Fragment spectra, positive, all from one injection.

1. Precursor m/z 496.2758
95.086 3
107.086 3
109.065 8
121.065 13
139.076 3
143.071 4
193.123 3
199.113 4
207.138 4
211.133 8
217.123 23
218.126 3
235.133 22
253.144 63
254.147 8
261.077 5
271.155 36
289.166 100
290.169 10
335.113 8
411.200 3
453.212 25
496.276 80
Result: Likely formula C22H38O11 ([M+NH4]+, ion C22H42NO11+). Eluted at 9.4 min.
Fragment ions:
- 109.065 C7H9O+
- 121.065 C8H9O+
- 207.138 C13H19O2+
- 211.133 C12H19O3+
- 217.123 C14H17O2+
- 235.133 C14H19O3+
- 253.144 C14H21O4+
- 261.077 C14H13O5+
- 271.155 C14H23O5+
- 289.166 C14H25O6+
- 496.276 precursor

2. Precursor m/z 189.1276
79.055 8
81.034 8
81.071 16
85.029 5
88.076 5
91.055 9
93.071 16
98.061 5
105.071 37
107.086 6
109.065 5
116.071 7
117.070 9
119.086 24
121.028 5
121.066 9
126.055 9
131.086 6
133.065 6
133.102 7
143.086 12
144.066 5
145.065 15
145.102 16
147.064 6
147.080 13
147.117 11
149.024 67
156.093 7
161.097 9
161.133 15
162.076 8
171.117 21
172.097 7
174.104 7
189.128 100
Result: Ion formula C13H17O+; adduct and structure open. Eluted at 9.4 min.
Fragment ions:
- 79.055 C6H7+
- 81.034 C5H5O+
- 81.071 C6H9+
- 91.055 C7H7+
- 93.071 C7H9+
- 105.071 C8H9+
- 107.086 C8H11+
- 109.065 C7H9O+
- 117.070 C9H9+
- 119.086 C9H11+
- 121.066 C8H9O+
- 131.086 C10H11+
- 133.065 C9H9O+
- 133.102 C10H13+
- 143.086 C11H11+
- 145.065 C10H9O+
- 145.102 C11H13+
- 147.117 C11H15+
- 161.097 C11H13O+
- 161.133 C12H17+
- 171.117 C13H15+
- 189.128 precursor

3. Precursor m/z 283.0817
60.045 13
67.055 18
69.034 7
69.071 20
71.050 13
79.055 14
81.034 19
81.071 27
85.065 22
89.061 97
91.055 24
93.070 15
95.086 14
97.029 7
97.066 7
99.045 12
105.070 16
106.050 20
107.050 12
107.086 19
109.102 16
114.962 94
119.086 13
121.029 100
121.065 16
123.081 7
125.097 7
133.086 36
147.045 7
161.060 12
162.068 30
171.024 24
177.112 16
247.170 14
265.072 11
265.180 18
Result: Ion formula C13H15O7+; adduct and structure open. A better scan would help confirm this. Eluted at 9.4 min.
Fragment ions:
- 67.055 C5H7+
- 69.034 C4H5O+
- 69.071 C5H9+
- 71.050 C4H7O+
- 79.055 C6H7+
- 81.034 C5H5O+
- 81.071 C6H9+
- 85.065 C5H9O+
- 89.061 C4H9O2+
- 91.055 C7H7+
- 93.070 C7H9+
- 95.086 C7H11+
- 97.029 C5H5O2+
- 97.066 C6H9O+
- 99.045 C5H7O2+
- 105.070 C8H9+
- 107.050 C7H7O+
- 107.086 C8H11+
- 119.086 C9H11+
- 121.029 C7H5O2+
- 121.065 C8H9O+
- 123.081 C8H11O+
- 147.045 C9H7O2+
- 161.060 C10H9O2+
- 162.068 C10H10O2+•
- 265.072 C13H13O6+

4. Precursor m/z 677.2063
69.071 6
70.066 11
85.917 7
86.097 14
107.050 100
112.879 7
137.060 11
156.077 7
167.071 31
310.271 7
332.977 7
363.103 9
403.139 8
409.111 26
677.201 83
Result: By mass alone: 107.050 C7H7O+, 86.097 C5H12N+. Eluted at 9.4 min.

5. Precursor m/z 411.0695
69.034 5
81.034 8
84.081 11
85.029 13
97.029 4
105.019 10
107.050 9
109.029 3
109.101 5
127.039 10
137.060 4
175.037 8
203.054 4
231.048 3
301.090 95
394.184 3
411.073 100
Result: By mass alone: 127.039 C6H7O3+, 109.101 C8H13+, 107.050 C7H7O+, 105.019 C3H5O4+, 85.029 C4H5O2+, 84.081 C5H10N+, 81.034 C5H5O+. Eluted at 9.4 min.

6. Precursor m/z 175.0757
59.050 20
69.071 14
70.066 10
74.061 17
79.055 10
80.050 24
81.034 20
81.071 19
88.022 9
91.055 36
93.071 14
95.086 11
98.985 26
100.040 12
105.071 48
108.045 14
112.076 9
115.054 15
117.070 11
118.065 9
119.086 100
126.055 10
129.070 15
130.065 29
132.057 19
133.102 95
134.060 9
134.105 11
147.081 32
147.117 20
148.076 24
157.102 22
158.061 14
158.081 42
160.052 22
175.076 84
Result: Ion formula C11H11O2+; adduct and structure open. Possibly formed in the source. Eluted at 9.4 min.

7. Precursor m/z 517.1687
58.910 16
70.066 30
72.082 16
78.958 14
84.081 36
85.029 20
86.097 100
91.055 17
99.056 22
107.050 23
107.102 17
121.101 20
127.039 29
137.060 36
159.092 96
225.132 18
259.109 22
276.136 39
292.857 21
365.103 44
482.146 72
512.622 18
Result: By mass alone: 127.039 C6H7O3+, 121.101 C9H13+, 107.050 C7H7O+, 99.056 C4H7N2O+, 91.055 C7H7+, 86.097 C5H12N+, 85.029 C4H5O2+, 84.081 C5H10N+, 70.066 C4H8N+. Eluted at 9.4 min.

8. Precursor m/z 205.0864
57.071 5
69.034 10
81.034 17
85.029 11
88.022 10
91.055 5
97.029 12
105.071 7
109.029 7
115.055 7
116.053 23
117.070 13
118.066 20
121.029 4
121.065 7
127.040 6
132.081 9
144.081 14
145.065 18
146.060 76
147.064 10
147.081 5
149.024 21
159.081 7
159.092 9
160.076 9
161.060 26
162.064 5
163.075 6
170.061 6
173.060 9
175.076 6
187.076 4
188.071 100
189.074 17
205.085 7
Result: Best ion formula, uncertain: C12H13O3+. Some main peaks are unassigned, so the spectrum may be mixed. Eluted at 9.4 min.

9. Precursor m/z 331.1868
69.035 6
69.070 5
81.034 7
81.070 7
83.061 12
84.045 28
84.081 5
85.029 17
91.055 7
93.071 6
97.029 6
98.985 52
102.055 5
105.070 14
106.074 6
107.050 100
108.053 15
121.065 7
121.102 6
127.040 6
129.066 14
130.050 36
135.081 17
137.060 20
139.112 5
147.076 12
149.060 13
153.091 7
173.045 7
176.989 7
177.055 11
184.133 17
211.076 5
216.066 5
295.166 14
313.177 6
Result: Likely formula C15H26N2O6 ([M+H]+, ion C15H27N2O6+). Class: Carboxylic acids and derivatives. A better scan would help confirm this. Eluted at 9.4 min.
Chance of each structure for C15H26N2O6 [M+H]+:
- NC(=O)CCC(NC(=O)CCCCCCCCC(=O)O)C(=O)O (in silico) (0.11)
- something else (0.89)
Fragment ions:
- 69.035 C4H5O+
- 69.070 C5H9+
- 81.034 C5H5O+
- 81.070 C6H9+
- 83.061 C4H7N2+
- 84.045 C4H6NO+
- 84.081 C5H10N+
- 85.029 C4H5O2+
- 91.055 C7H7+
- 93.071 C7H9+
- 97.029 C5H5O2+
- 102.055 C4H8NO2+
- 105.070 C8H9+
- 107.050 C7H7O+
- 121.065 C8H9O+
- 121.102 C9H13+
- 127.040 C6H7O3+
- 129.066 C5H9N2O2+
- 130.050 C5H8NO3+
- 135.081 C9H11O+
- 137.060 C8H9O2+
- 139.112 C9H15O+
- 149.060 C9H9O2+
- 153.091 C9H13O2+
- 173.045 C7H9O5+
- 177.055 C10H9O3+
- 184.133 C10H18NO2+
- 295.166 C15H23N2O4+
- 313.177 C15H25N2O5+

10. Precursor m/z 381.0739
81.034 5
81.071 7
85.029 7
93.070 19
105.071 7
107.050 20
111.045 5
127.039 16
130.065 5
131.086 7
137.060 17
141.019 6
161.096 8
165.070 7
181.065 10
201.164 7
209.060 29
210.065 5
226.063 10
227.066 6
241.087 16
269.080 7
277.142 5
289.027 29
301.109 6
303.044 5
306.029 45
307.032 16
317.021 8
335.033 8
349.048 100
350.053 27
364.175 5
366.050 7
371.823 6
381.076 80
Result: Losses from the precursor: CH4O to 349.048. By mass alone: 141.019 C6H5O4+, 131.086 C10H11+, 111.045 C6H7O2+, 107.050 C7H7O+, 105.071 C8H9+, 93.070 C7H9+, 85.029 C4H5O2+, 81.071 C6H9+, 81.034 C5H5O+. Eluted at 9.4 min.

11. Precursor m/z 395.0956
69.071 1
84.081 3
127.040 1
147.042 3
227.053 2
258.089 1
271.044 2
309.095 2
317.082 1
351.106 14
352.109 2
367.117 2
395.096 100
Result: Losses from the precursor: CO2 to 351.106. By mass alone: 127.040 C6H7O3+, 84.081 C5H10N+. Eluted at 9.4 min.

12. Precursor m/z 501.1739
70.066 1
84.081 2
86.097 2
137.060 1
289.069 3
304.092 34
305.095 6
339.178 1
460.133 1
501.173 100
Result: Best ion formula, uncertain: C24H30NaO10+. Eluted at 9.4 min.
Fragment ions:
- 289.069 C13H14NaO6+
- 304.092 C14H17NaO6+•
- 501.173 precursor

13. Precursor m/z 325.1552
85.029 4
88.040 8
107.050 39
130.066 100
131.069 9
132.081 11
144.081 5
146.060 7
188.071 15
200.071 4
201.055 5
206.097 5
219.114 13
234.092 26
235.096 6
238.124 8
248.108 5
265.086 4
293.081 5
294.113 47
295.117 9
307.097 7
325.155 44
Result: Likely formula C19H20N2O3 ([M+H]+, ion C19H21N2O3+). Eluted at 9.4 min.
Fragment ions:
- 85.029 C4H5O2+
- 88.040 C3H6NO2+
- 107.050 C7H7O+
- 130.066 C9H8N+
- 132.081 C9H10N+
- 144.081 C10H10N+
- 146.060 C9H8NO+
- 188.071 C11H10NO2+
- 200.071 C12H10NO2+
- 201.055 C12H9O3+
- 206.097 C15H12N+
- 219.114 C12H15N2O2+
- 234.092 C16H12NO+
- 238.124 C16H16NO+
- 248.108 C17H14NO+
- 294.113 C18H16NO3+
- 325.155 precursor

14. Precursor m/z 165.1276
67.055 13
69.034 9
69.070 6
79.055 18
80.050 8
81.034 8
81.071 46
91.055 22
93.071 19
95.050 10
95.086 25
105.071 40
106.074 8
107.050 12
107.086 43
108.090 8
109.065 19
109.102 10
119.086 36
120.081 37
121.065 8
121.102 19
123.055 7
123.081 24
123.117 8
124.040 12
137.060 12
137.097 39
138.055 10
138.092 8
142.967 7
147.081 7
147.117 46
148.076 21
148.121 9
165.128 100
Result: Losses from the precursor: H2O to 147.117, C2H4 to 137.097, C3H6 to 123.081, C2H6O to 119.086. By mass alone: 147.117 C11H15+, 137.097 C9H13O+, 123.081 C8H11O+, 121.102 C9H13+, 121.065 C8H9O+, 120.081 C8H10N+, 119.086 C9H11+, 109.102 C8H13+, 109.065 C7H9O+, 107.086 C8H11+, 107.050 C7H7O+, 105.071 C8H9+, 95.086 C7H11+, 95.050 C6H7O+, 93.071 C7H9+, 91.055 C7H7+, 81.071 C6H9+, 81.034 C5H5O+, 79.055 C6H7+, 69.070 C5H9+, 69.034 C4H5O+. Eluted at 9.4 min.

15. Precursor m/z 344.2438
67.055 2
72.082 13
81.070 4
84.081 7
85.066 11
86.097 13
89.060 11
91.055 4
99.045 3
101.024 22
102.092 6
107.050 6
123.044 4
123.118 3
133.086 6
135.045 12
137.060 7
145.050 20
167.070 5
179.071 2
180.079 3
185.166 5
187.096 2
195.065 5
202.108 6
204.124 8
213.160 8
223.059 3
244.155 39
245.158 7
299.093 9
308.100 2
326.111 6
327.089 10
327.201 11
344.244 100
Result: Likely formula C18H33NO5 ([M+H]+, ion C18H34NO5+). Eluted at 9.4 min.
Fragment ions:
- 67.055 C5H7+
- 72.082 C4H10N+
- 81.070 C6H9+
- 84.081 C5H10N+
- 85.066 C5H9O+
- 86.097 C5H12N+
- 91.055 C7H7+
- 99.045 C5H7O2+
- 101.024 C4H5O3+
- 102.092 C5H12NO+
- 107.050 C7H7O+
- 123.044 C7H7O2+
- 123.118 C9H15+
- 135.045 C8H7O2+
- 137.060 C8H9O2+
- 145.050 C6H9O4+
- 167.070 C9H11O3+
- 179.071 C10H11O3+
- 202.108 C9H16NO4+
- 204.124 C9H18NO4+
- 244.155 C12H22NO4+
- 344.244 precursor

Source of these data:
Source: Cyrtopodium glutiniferum
Mass spectrometer: Q Exactive Plus
Preparation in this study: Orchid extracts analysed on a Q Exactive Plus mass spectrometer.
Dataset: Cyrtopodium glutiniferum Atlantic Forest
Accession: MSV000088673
